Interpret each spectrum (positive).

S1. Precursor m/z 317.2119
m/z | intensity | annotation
81.069 | 38 | C6H9+
91.053 | 96 | C7H7+
105.044 | 42 | 
105.069 | 54 | C8H9+
109.103 | 49 | C8H13+
111.077 | 34 | 
116.060 | 34 | 
117.068 | 78 | 
119.084 | 70 | C9H11+
121.066 | 60 | C8H9O+
129.071 | 79 | C10H9+
130.075 | 33 | 
131.088 | 86 | C10H11+
133.063 | 32 | C9H9O+
143.088 | 36 | 
145.068 | 100 | 
154.078 | 50 | 
157.068 | 60 | 
159.082 | 71 | C11H11O+
203.105 | 33 | C13H15O2+
226.258 | 73 | 
268.225 | 32 | 
C20H29O3+; most likely C20H28O3 as [M+H]+. No structure assigned. Estimated probability 0.76. Eluted at 2.7 min.

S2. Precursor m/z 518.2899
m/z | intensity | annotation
79.054 | 49 | C6H7+
80.059 | 20 | 
81.070 | 38 | C6H9+
86.095 | 32 | C5H12N+
91.055 | 100 | C7H7+
92.058 | 16 | 
93.069 | 61 | C7H9+
95.087 | 38 | C7H11+
98.985 | 29 | H4O4P+
105.046 | 23 | 
105.070 | 45 | C8H9+
107.052 | 15 | 
107.089 | 24 | 
117.072 | 38 | 
118.074 | 21 | 
129.071 | 17 | C10H9+
131.085 | 36 | C10H11+
145.101 | 19 | C11H13+
173.134 | 20 | C13H17+
184.075 | 27 | 
359.265 | 24 | 
500.282 | 16 | C25H43NO7P+ (loss of H2O)
Best ion formula, uncertain: C25H45NO8P+. Another ion of the same compound would help confirm this. Estimated probability 0.59. Eluted at 2.7 min.

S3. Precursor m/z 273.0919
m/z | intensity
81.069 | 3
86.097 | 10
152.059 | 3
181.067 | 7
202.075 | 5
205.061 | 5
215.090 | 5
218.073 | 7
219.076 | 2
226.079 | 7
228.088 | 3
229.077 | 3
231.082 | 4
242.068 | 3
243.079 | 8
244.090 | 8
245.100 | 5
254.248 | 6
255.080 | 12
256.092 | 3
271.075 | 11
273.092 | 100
Precursor loses H2O to 255.080, C2H2O to 231.082. Low-mass fragments fit 86.097 C5H12N+. Often a marker: 86.097 (leucine or isoleucine immonium); isomers are possible. No confident formula. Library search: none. Eluted at 2.7 min.

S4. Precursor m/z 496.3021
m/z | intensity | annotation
79.054 | 43 | C6H7+
81.070 | 100 | C6H9+
83.084 | 25 | C6H11+
86.097 | 53 | C5H12N+
91.055 | 17 | C7H7+
93.070 | 58 | C7H9+
95.048 | 16 | C6H7O+
95.086 | 53 | C7H11+
97.067 | 14 | C6H9O+
98.984 | 62 | H4O4P+
104.107 | 19 | C5H14NO+
105.071 | 16 | C8H9+
109.104 | 25 | 
110.074 | 13 | 
125.000 | 60 | 
133.103 | 16 | C10H13+
184.074 | 95 | 
185.078 | 36 | 
229.149 | 11 | 
337.275 | 17 | C21H37O3+
353.275 | 11 | 
355.282 | 70 | C21H39O4+
Best ion formula, uncertain: C23H47NO8P+. Another ion of the same compound would help confirm this. Estimated probability 0.78. Eluted at 2.7 min.

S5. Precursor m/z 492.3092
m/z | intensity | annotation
79.055 | 3 | 
81.070 | 10 | C6H9+
86.097 | 58 | C5H12N+
87.101 | 2 | 
91.054 | 3 | 
93.069 | 4 | C7H9+
95.086 | 5 | C7H11+
98.985 | 9 | H4O4P+
104.107 | 27 | C5H14NO+
105.069 | 2 | 
121.101 | 2 | 
125.000 | 54 | 
143.012 | 5 | 
146.983 | 3 | 
184.074 | 100 | 
185.077 | 7 | 
186.079 | 2 | 
285.246 | 4 | 
431.221 | 5 | 
490.291 | 3 | 
492.309 | 8 | precursor
A weak lead: LPC 16:2, C24H46NO7P, [M+H]+. Estimated probability 0.63. Eluted at 2.7 min.

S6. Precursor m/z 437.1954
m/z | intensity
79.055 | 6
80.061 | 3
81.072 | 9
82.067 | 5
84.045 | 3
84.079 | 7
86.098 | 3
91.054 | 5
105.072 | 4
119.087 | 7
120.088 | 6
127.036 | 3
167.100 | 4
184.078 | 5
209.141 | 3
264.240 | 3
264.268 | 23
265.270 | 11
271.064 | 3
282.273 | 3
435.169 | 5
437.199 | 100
Low-mass fragments fit 86.098 C5H12N+, 82.067 C5H8N+, 81.072 C6H9+, 79.055 C6H7+. No confident formula. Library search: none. Eluted at 2.8 min.

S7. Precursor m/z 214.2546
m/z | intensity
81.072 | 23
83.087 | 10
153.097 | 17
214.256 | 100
Best ion formula, uncertain: C14H32N+. Eluted at 2.9 min.

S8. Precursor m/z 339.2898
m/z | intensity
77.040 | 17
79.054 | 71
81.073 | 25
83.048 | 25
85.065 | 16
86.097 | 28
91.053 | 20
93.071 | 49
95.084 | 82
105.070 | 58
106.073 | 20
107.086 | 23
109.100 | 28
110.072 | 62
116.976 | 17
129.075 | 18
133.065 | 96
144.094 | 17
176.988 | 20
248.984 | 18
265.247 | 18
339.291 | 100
Low-mass fragments fit 107.086 C8H11+, 93.071 C7H9+, 86.097 C5H12N+. Often a marker: 86.097 (leucine or isoleucine immonium); isomers are possible. No confident formula. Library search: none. Eluted at 3.0 min.

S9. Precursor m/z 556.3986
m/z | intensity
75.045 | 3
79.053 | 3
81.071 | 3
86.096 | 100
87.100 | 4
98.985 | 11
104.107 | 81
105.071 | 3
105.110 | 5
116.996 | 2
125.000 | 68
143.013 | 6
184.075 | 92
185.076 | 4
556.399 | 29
Low-mass fragments fit 104.107 C5H14NO+, 86.096 C5H12N+. Often a marker: 104.107 (choline); isomers are possible. Ranked ion formulas (unconfirmed): C27H59NO8P+ 0.15. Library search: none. Eluted at 3.0 min.

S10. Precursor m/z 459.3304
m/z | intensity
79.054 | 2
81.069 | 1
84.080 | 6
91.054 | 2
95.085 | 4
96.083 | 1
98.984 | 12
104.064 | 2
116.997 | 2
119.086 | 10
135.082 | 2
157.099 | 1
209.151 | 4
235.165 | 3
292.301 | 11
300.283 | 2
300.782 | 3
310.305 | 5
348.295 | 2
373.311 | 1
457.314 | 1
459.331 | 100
Low-mass fragments fit 96.083 C6H10N+, 84.080 C5H10N+. Often a marker: 84.080 (lysine or pipecolate immonium); isomers are possible. No confident formula. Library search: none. Eluted at 3.1 min.

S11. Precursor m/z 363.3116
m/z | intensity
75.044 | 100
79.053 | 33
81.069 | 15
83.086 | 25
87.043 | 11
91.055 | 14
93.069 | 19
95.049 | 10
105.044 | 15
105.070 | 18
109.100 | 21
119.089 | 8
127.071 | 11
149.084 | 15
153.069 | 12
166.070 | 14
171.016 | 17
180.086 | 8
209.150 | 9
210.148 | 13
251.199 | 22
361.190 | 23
Ranked ion formulas (unconfirmed): C21H39N4O+ 0.65. Top candidate: [M+H]+ of C21H38N4O. Assuming C21H39N4O+: assigned ions: 153.069 C12H9+, 109.100 C8H13+, 105.070 C8H9+, 105.044 C6H5N2+, 95.049 C6H7O+, 93.069 C7H9+, 91.055 C7H7+, 83.086 C6H11+, 81.069 C6H9+, 79.053 C6H7+. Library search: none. Eluted at 3.3 min.

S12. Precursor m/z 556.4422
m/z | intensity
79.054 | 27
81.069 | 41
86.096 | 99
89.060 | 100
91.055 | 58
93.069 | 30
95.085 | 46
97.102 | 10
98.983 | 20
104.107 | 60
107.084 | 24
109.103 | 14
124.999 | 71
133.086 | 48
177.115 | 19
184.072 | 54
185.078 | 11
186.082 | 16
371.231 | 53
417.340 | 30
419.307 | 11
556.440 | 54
Low-mass fragments fit 109.103 C8H13+, 104.107 C5H14NO+, 97.102 C7H13+, 89.060 C4H9O2+, 86.096 C5H12N+. Often a marker: 104.107 (choline), 89.060 (polyethylene glycol unit); isomers are possible. No confident formula. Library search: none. Eluted at 3.3 min.

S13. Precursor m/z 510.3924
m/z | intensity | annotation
79.054 | 5 | C6H7+
81.070 | 16 | C6H9+
83.086 | 11 | C6H11+
86.097 | 100 | C5H12N+
87.100 | 6 | 
89.060 | 15 | 
93.071 | 10 | C7H9+
95.086 | 18 | C7H11+
97.101 | 7 | C7H13+
98.984 | 44 | H4O4P+
104.107 | 83 | C5H14NO+
121.102 | 5 | C9H13+
125.000 | 90 | 
184.074 | 81 | 
240.103 | 5 | 
327.202 | 6 | 
336.328 | 5 | 
339.290 | 19 | 
367.321 | 58 | C23H43O3+
368.325 | 10 | 
508.378 | 19 | 
510.391 | 21 | precursor
A weak lead: LPC O-18:0, C26H56NO6P, [M+H]+. Estimated probability 0.56. Eluted at 3.3 min.

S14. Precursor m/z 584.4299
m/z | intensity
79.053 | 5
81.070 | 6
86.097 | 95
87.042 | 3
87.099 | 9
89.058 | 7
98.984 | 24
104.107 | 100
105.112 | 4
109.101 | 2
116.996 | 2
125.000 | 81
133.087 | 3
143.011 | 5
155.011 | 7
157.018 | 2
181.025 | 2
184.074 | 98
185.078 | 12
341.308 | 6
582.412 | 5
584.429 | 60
Low-mass fragments fit 104.107 C5H14NO+, 89.058 C4H9O2+, 86.097 C5H12N+. Often a marker: 104.107 (choline); isomers are possible. Ranked ion formulas (unconfirmed): C34H59NNaO5+ 0.13. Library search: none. Eluted at 3.3 min.

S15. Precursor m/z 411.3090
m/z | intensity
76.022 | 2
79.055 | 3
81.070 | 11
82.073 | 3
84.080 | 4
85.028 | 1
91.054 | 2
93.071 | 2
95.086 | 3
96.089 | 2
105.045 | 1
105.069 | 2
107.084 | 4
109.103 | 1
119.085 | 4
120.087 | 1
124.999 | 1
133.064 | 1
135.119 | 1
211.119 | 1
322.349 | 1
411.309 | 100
Low-mass fragments fit 135.119 C10H15+, 109.103 C8H13+, 93.071 C7H9+, 84.080 C5H10N+. Often a marker: 84.080 (lysine or pipecolate immonium); isomers are possible. No confident formula. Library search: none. Eluted at 3.3 min.

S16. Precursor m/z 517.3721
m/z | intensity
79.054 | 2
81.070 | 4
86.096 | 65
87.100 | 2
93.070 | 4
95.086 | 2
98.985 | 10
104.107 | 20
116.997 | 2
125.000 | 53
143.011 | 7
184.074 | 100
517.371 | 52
Low-mass fragments fit 104.107 C5H14NO+, 86.096 C5H12N+. Often a marker: 104.107 (choline); isomers are possible. No confident formula. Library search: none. Eluted at 3.3 min.

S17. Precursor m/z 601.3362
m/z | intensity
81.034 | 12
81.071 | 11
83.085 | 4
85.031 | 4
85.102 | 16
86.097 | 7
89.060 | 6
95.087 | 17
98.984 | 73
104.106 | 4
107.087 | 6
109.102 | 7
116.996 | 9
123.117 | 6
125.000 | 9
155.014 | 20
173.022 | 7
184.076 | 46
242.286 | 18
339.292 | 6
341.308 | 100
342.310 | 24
Low-mass fragments fit 109.102 C8H13+, 107.087 C8H11+, 95.087 C7H11+, 89.060 C4H9O2+, 86.097 C5H12N+, 85.102 C6H13+, 81.071 C6H9+. No confident formula. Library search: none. Eluted at 3.4 min.

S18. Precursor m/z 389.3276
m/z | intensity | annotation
75.044 | 70 | C3H7O2+
77.039 | 10 | C6H5+
79.054 | 15 | C6H7+
81.071 | 65 | C6H9+
83.087 | 100 | C6H11+
87.044 | 21 | C4H7O2+
91.055 | 10 | C7H7+
93.055 | 7 | C3H9O3+
95.085 | 61 | C7H11+
97.101 | 38 | C7H13+
105.051 | 10 | 
109.101 | 10 | C8H13+
110.111 | 7 | 
111.120 | 12 | 
121.091 | 7 | 
133.086 | 14 | 
149.079 | 8 | C6H13O4+
172.971 | 7 | 
261.258 | 9 | C19H33+
351.863 | 7 | 
387.301 | 21 | 
389.330 | 11 | precursor
Best ion formula, uncertain: C22H45O5+. A better scan would help confirm this. Estimated probability 0.72. Eluted at 3.4 min.

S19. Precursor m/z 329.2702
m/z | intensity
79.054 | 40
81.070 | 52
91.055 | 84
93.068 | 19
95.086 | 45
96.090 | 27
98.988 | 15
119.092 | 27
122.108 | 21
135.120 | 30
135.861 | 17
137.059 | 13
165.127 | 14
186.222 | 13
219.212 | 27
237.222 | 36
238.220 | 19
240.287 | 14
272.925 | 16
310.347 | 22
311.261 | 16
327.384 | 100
Best ion formula, uncertain: C19H37O4+. Eluted at 3.4 min.

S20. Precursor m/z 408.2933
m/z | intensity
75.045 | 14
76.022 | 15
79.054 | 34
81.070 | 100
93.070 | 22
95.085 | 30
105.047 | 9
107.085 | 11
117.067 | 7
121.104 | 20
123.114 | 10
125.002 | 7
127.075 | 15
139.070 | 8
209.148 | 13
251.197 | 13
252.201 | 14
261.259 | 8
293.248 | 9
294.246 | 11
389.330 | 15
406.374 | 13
Low-mass fragments fit 75.045 C3H7O2+. No confident formula. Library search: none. Eluted at 3.5 min.

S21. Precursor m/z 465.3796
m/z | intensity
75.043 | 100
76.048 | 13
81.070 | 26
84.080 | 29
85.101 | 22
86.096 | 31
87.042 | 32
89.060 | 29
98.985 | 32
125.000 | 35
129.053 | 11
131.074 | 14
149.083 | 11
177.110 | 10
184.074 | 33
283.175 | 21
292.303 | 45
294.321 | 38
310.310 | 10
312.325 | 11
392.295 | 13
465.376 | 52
Low-mass fragments fit 89.060 C4H9O2+, 86.096 C5H12N+, 85.101 C6H13+, 84.080 C5H10N+, 75.043 C3H7O2+. Often a marker: 89.060 (polyethylene glycol unit), 84.080 (lysine or pipecolate immonium); isomers are possible. No confident formula. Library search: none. Eluted at 3.5 min.

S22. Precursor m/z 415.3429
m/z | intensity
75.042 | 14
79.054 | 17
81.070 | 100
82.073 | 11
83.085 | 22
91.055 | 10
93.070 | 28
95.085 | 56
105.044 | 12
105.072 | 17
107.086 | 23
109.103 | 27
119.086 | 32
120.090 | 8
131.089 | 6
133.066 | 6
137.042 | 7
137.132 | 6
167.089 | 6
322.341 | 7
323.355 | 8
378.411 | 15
Ranked ion formulas (unconfirmed): C24H47O5+ 0.73; C25H43N4O+ 0.14. Top candidate: [M+H]+ of C24H46O5. Assuming C24H47O5+: fragment formulas: 137.132 C10H17+, 133.066 C9H9O+, 119.086 C9H11+, 109.103 C8H13+, 107.086 C8H11+, 105.072 C8H9+, 95.085 C7H11+, 93.070 C7H9+, 91.055 C7H7+, 83.085 C6H11+, 81.070 C6H9+, 79.054 C6H7+. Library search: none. Eluted at 3.5 min.

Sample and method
Species: Mus musculus
MS platform: maXis
Title: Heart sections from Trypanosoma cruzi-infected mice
